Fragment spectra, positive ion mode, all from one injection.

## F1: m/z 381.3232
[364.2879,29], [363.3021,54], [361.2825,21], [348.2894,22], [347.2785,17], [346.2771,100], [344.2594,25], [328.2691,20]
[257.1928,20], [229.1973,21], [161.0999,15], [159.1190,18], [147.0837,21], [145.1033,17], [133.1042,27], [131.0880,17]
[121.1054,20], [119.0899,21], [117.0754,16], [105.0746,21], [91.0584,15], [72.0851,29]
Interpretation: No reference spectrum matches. No formula scored well. RT 312 s.

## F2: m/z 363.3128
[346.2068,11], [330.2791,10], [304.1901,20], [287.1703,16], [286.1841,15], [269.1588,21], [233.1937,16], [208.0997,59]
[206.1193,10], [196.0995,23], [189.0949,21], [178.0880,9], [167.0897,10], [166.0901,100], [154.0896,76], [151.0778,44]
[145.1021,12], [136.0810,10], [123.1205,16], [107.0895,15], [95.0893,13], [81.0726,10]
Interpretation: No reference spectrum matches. No formula scored well. RT 313 s.

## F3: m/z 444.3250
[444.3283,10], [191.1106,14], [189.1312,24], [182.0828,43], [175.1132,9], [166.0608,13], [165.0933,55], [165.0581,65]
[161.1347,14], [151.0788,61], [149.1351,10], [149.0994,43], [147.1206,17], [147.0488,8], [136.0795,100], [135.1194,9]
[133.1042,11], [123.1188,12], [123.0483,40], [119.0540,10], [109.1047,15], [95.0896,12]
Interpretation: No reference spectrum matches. No formula scored well. RT 444 s.

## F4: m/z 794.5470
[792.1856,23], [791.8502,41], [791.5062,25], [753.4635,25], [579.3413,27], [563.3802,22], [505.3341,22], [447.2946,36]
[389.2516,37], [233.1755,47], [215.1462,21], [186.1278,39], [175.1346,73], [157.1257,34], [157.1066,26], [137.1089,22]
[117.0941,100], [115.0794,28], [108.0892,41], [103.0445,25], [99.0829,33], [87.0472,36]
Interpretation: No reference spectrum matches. No formula scored well. RT 525 s.

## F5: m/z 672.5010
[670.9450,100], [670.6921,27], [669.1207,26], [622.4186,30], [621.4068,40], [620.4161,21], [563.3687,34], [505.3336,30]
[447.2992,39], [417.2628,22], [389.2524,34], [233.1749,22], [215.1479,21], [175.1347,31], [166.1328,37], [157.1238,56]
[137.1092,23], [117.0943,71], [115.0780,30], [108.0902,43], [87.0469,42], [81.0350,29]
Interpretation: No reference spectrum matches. No formula scored well. RT 667 s.

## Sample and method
Organism: Mus musculus
Mass spectrometer: impact
This injection: material: feces; health: healthy; extract: 50% methanol; treatment: uninfected control; infection phase: post; time: day 28 post-infection; method: LC-MS C18 positive ESI, maXis Impact; latitude and longitude as deposited: 32.84 N, 117.26 W
Tags: Chagas, fecal, Trypanosoma cruzi
Accession: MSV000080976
